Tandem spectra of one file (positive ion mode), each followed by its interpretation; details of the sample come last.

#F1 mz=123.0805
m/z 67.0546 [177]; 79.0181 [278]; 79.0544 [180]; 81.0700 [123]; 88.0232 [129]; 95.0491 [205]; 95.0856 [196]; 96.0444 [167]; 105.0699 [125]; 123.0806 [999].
C8H11O+; most likely C8H10O as [M+H]+. No structure assigned. Confidence 0.83. Retention time: 1.7 min.
Fragment ions: m/z 123.0806 precursor; m/z 105.0699 C8H9+; m/z 95.0856 C7H11+; m/z 95.0491 C6H7O+; m/z 81.0700 C6H9+; m/z 79.0544 C6H7+; m/z 79.0181 C5H3O+; m/z 67.0546 C5H7+
Possible structures for C8H10O [M+H]+ (probability): 1-Phenylethanol, CC(O)c1ccccc1 (12%); 2-Phenylethanol, OCCc1ccccc1 (5%); 2-Methylbenzyl alcohol, Cc1ccccc1CO (5%); not listed (78%)

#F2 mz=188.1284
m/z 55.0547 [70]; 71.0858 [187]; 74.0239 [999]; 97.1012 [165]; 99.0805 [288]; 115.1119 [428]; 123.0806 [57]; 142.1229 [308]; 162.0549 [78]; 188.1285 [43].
Likely 2-amino-4-oxononanoic acid, CCCCCC(=O)CC(N)C(=O)O (C9H17NO3, [M+H]+). Confidence 0.70. Retention time: 1.8 min.
Fragment ions: m/z 188.1285 precursor; m/z 142.1229 C8H16NO+; m/z 123.0806 C8H11O+; m/z 115.1119 C7H15O+; m/z 99.0805 C6H11O+; m/z 97.1012 C7H13+; m/z 74.0239 C2H4NO2+; m/z 71.0858 C5H11+; m/z 55.0547 C4H7+
Possible structures for C9H17NO3 [M+H]+ (probability): 2-amino-4-oxononanoic acid, CCCCCC(=O)CC(N)C(=O)O (70%); not listed (30%)

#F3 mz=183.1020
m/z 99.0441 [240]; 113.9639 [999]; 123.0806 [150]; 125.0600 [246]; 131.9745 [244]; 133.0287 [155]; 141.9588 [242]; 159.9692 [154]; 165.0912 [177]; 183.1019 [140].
C10H15O3+; most likely C10H14O3 as [M+H]+. No structure assigned. Some main peaks are unassigned, so the spectrum may be mixed. Retention time: 1.5 min.

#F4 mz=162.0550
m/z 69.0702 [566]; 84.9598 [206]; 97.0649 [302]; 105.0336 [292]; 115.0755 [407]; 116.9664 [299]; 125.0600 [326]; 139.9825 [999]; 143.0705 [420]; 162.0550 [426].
Best ion formula, uncertain: C9H8NO2+. Some main peaks are unassigned, so the spectrum may be mixed. Retention time: 2.0 min.

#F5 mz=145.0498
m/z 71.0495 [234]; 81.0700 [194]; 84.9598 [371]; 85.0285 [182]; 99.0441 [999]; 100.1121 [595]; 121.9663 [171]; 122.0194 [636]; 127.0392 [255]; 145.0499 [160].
Ion formula C6H9O4+; adduct and structure open. Retention time: 1.6 min.

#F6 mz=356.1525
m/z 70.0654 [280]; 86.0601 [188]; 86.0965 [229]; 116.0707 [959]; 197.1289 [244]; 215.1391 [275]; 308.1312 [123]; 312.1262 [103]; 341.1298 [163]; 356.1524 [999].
C17H26NO5S+; most likely C17H25NO5S as [M+H]+. No structure assigned. A better scan would help confirm this. Confidence 0.81. Retention time: 1.9 min.
Fragment ions: m/z 356.1524 precursor; m/z 341.1298 C16H23NO5S+•; m/z 312.1262 C15H22NO4S+; m/z 308.1312 C16H22NO3S+; m/z 116.0707 C5H10NO2+; m/z 86.0965 C5H12N+; m/z 86.0601 C4H8NO+; m/z 70.0654 C4H8N+

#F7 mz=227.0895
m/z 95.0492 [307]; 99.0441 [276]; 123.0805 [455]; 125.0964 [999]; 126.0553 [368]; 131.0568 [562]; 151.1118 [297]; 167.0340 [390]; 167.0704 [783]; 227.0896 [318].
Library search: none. No formula scored well. Low-mass fragments fit 151.1118 C10H15O+, 125.0964 C8H13O+, 123.0805 C8H11O+, 99.0441 C5H7O2+, 95.0492 C6H7O+. Retention time: 1.9 min.

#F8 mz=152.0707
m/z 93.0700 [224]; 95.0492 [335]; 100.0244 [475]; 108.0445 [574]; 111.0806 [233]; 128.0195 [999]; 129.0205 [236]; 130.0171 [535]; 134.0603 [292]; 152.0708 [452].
Ion formula C8H10NO2+; adduct and structure open. May be an in-source fragment. Retention time: 1.4 min.

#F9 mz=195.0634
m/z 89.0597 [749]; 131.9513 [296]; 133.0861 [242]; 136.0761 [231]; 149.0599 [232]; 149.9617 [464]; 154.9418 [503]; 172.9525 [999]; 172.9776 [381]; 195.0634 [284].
Best ion formula, uncertain: C8H12NaO4+. This ion alone may not settle the call. Some main peaks are unassigned, so the spectrum may be mixed. Retention time: 1.6 min.

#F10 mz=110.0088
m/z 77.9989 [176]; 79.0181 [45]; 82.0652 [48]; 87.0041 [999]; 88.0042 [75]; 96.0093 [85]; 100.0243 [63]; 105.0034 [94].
Likely magnesium adduct ion: MgC3H4NO2+. Confidence 0.94. Retention time: 1.8 min.

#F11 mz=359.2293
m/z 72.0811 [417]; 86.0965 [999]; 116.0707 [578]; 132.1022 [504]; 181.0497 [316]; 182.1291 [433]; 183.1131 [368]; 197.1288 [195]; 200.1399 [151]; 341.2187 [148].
[M+H]+ of C16H30N4O5; a weak lead is Gln-Val-Leu, CC(C)CC(NC(=O)C(NC(=O)C(N)CCC(N)=O)C(C)C)C(=O)O or something close to it. Confidence 0.51. Retention time: 1.9 min.
Fragment ions: m/z 341.2187 C16H29N4O4+; m/z 200.1399 C9H18N3O2+; m/z 197.1288 C10H17N2O2+; m/z 183.1131 C9H15N2O2+; m/z 182.1291 C9H16N3O+; m/z 181.0497 C9H9O4+; m/z 132.1022 C6H14NO2+; m/z 116.0707 C5H10NO2+; m/z 86.0965 C5H12N+; m/z 72.0811 C4H10N+
Possible structures for C16H30N4O5 [M+H]+ (probability): Gln-Val-Leu, CC(C)CC(NC(=O)C(NC(=O)C(N)CCC(N)=O)C(C)C)C(=O)O (33%); Gln-Val-Ile, CCC(C)C(NC(=O)C(NC(=O)C(N)CCC(N)=O)C(C)C)C(=O)O (12%); not listed (55%)

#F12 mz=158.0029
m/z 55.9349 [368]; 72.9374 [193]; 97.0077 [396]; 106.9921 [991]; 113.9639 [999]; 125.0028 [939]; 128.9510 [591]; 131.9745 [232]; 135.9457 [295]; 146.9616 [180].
Likely iron adduct ion: FeC5H10O2+. Confidence 0.97. Retention time: 1.6 min.

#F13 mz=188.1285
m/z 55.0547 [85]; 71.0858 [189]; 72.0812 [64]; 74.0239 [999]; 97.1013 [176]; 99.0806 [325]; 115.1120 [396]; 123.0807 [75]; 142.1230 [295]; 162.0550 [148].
Tentatively 2-amino-4-oxononanoic acid, CCCCCC(=O)CC(N)C(=O)O (C9H17NO3, [M+H]+). Confidence 0.69. Retention time: 1.9 min.
Fragment ions: m/z 142.1230 C8H16NO+; m/z 123.0807 C8H11O+; m/z 115.1120 C7H15O+; m/z 99.0806 C6H11O+; m/z 97.1013 C7H13+; m/z 74.0239 C2H4NO2+; m/z 72.0812 C4H10N+; m/z 71.0858 C5H11+; m/z 55.0547 C4H7+
Possible structures for C9H17NO3 [M+H]+ (probability): 2-amino-4-oxononanoic acid, CCCCCC(=O)CC(N)C(=O)O (69%); not listed (31%)

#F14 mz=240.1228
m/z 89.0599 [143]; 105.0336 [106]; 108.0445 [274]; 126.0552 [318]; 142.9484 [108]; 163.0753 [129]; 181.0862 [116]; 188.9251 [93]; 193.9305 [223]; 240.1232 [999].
Best ion formula, uncertain: C12H18NO4+. Confidence 0.59. Retention time: 1.5 min.
Fragment ions: m/z 240.1232 precursor; m/z 181.0862 C10H13O3+; m/z 163.0753 C10H11O2+; m/z 126.0552 C6H8NO2+; m/z 108.0445 C6H6NO+; m/z 105.0336 C7H5O+; m/z 89.0599 C4H9O2+

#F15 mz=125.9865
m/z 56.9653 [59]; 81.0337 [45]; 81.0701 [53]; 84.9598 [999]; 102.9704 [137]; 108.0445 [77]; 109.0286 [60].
Likely calcium adduct ion: CaC3H4NO2+. Confidence 0.65. Retention time: 1.5 min.

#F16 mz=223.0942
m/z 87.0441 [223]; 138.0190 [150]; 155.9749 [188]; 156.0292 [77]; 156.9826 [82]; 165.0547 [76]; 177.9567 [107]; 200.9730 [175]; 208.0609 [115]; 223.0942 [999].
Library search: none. No formula scored well. Low-mass fragments fit 87.0441 C4H7O2+. Retention time: 1.7 min.

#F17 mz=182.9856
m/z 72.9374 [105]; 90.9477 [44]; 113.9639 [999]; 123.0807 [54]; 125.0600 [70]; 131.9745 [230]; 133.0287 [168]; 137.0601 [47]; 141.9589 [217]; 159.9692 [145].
Reads as inorganic or metal-containing ion. Confidence 0.80. Retention time: 1.5 min.

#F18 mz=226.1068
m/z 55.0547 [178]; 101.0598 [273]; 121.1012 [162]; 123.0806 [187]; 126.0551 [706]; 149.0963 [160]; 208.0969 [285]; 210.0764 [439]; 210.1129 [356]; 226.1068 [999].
Ion formula C11H16NO4+; adduct and structure open. A better scan would help confirm this. Confidence 0.96. Retention time: 1.6 min.
Fragment ions: m/z 226.1068 precursor; m/z 210.0764 C10H12NO4+; m/z 208.0969 C11H14NO3+; m/z 149.0963 C10H13O+; m/z 126.0551 C6H8NO2+; m/z 123.0806 C8H11O+; m/z 121.1012 C9H13+; m/z 101.0598 C5H9O2+; m/z 55.0547 C4H7+

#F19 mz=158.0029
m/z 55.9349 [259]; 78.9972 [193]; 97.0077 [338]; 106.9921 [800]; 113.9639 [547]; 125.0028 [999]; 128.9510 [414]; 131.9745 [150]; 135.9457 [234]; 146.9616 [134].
Likely iron adduct ion: FeC5H10O2+. A better scan would help confirm this. Confidence 0.95. Retention time: 2.0 min.

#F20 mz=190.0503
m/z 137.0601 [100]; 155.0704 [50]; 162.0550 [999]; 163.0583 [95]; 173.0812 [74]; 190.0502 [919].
Tentatively Kynurenic acid, O=C(O)c1cc(=O)c2ccccc2[nH]1 (C10H7NO3, [M+H]+). Confidence 0.63. Retention time: 1.5 min.
Fragment ions: m/z 190.0502 precursor; m/z 162.0550 C9H8NO2+
Possible structures for C10H7NO3 [M+H]+ (probability): Kynurenic acid, O=C(O)c1cc(=O)c2ccccc2[nH]1 (63%); 8-hydroxy-2-quinolinecarboxylic acid, O=C(O)c1ccc2cccc(O)c2n1 (6%); not listed (31%)

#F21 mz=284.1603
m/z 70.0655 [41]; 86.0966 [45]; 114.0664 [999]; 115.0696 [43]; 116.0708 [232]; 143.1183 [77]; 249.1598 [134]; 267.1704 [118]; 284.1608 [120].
Best ion formula, uncertain: C13H22N3O4+. This ion alone may not settle the call. Confidence 0.79. Retention time: 2.1 min.
Fragment ions: m/z 284.1608 precursor; m/z 143.1183 C7H15N2O+; m/z 114.0664 C4H8N3O+; m/z 86.0966 C5H12N+; m/z 70.0655 C4H8N+

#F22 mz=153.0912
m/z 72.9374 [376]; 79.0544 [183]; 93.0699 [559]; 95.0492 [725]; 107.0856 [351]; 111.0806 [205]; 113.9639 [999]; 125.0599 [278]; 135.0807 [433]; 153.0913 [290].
Ion formula C9H13O2+; adduct and structure open. Confidence 0.99. Retention time: 2.1 min.
Fragment ions: m/z 153.0913 precursor; m/z 135.0807 C9H11O+; m/z 125.0599 C7H9O2+; m/z 111.0806 C7H11O+; m/z 107.0856 C8H11+; m/z 95.0492 C6H7O+; m/z 93.0699 C7H9+; m/z 79.0544 C6H7+

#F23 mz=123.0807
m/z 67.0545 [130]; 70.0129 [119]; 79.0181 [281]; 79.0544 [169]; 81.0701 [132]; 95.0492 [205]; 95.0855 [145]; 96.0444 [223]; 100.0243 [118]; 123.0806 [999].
C8H11O+; most likely C8H10O as [M+H]+. No structure assigned. Confidence 0.82. Retention time: 1.5 min.
Fragment ions: m/z 123.0806 precursor; m/z 95.0855 C7H11+; m/z 95.0492 C6H7O+; m/z 81.0701 C6H9+; m/z 79.0544 C6H7+; m/z 79.0181 C5H3O+; m/z 67.0545 C5H7+
Possible structures for C8H10O [M+H]+ (probability): 1-Phenylethanol, CC(O)c1ccccc1 (12%); 2-Phenylethanol, OCCc1ccccc1 (5%); 2-Methylbenzyl alcohol, Cc1ccccc1CO (5%); not listed (78%)

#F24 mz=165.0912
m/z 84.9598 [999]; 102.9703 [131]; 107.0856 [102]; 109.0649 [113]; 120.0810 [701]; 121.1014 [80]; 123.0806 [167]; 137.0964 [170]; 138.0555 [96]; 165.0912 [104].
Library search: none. No formula scored well. Precursor loses CO to 137.0964, C2H2O to 123.0806. Low-mass fragments fit 137.0964 C9H13O+, 123.0806 C8H11O+, 121.1014 C9H13+, 120.0810 C8H10N+, 109.0649 C7H9O+, 107.0856 C8H11+. Retention time: 1.6 min.

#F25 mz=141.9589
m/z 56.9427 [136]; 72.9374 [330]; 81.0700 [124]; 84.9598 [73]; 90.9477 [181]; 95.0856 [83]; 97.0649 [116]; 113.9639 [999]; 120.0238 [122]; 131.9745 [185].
Reads as inorganic or metal-containing ion. Confidence 0.80. Retention time: 1.5 min.

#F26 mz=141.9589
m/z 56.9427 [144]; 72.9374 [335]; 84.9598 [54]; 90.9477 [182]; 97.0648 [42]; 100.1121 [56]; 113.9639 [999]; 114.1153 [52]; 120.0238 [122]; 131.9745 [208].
Reads as inorganic or metal-containing ion. Confidence 0.80. Retention time: 1.6 min.

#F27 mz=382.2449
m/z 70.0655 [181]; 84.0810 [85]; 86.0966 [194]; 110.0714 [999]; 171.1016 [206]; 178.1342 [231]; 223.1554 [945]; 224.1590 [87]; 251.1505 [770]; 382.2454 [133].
[M+H]+ of C18H31N5O4; a weak lead is CCC(C)C(NC(=O)C(NC(=O)C(N)Cc1cnc[nH]1)C(C)CC)C(=O)O or something close to it. Confidence 0.52. Retention time: 1.9 min.
Fragment ions: m/z 382.2454 precursor; m/z 251.1505 C12H19N4O2+; m/z 223.1554 C11H19N4O+; m/z 178.1342 C10H16N3+; m/z 171.1016 C9H15O3+; m/z 110.0714 C5H8N3+; m/z 86.0966 C5H12N+; m/z 84.0810 C5H10N+; m/z 70.0655 C4H8N+
Possible structures for C18H31N5O4 [M+H]+ (probability): CC(C)CC(NC(=O)C(CC(C)C)NC(=O)C(N)Cc1cnc[nH]1)C(=O)O (16%); CCC(C)C(NC(=O)C(CC(C)C)NC(=O)C(N)Cc1cnc[nH]1)C(=O)O (8%); CCC(C)C(NC(=O)C(NC(=O)C(N)Cc1cnc[nH]1)C(C)CC)C(=O)O (8%); CCC(C)C(NC(=O)C(N)Cc1cnc[nH]1)C(=O)NC(CC(C)C)C(=O)O (6%); not listed (62%)

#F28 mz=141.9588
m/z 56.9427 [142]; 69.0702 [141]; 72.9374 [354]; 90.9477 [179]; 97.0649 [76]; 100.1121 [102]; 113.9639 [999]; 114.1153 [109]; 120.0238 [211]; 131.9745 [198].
Reads as inorganic or metal-containing ion. Confidence 0.80. Retention time: 2.1 min.

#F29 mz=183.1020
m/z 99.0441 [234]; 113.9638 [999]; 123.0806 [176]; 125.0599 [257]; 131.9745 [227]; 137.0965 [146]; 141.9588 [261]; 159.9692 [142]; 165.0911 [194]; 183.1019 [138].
C10H15O3+; most likely C10H14O3 as [M+H]+. No structure assigned. Some main peaks are unassigned, so the spectrum may be mixed. Retention time: 1.9 min.

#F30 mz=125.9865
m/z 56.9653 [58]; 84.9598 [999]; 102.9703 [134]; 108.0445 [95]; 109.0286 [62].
Likely calcium adduct ion: CaC3H4NO2+. Confidence 0.65. Retention time: 1.8 min.

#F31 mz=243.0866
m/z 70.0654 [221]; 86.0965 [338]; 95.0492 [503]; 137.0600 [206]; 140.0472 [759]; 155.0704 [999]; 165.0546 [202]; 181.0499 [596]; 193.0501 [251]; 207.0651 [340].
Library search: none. No formula scored well. Precursor loses 2 H2O to 207.0651. Low-mass fragments fit 155.0704 C8H11O3+, 95.0492 C6H7O+, 70.0654 C4H8N+. Retention time: 1.4 min.

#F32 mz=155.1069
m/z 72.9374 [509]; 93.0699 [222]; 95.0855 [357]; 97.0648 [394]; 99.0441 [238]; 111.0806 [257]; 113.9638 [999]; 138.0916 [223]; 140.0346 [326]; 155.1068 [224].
C9H15O2+; most likely C9H14O2 as [M+H]+. No structure assigned. Retention time: 1.7 min.

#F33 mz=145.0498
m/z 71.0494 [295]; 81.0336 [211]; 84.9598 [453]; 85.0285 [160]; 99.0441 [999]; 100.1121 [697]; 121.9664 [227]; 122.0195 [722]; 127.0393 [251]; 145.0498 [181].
Ion formula C6H9O4+; adduct and structure open. Some main peaks are unassigned, so the spectrum may be mixed. Retention time: 1.8 min.

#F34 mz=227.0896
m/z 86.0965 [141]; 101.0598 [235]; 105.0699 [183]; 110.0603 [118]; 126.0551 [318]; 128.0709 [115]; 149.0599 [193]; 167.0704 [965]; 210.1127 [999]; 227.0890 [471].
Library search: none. No formula scored well. Low-mass fragments fit 110.0603 C6H8NO+, 105.0699 C8H9+, 101.0598 C5H9O2+. Retention time: 1.7 min.

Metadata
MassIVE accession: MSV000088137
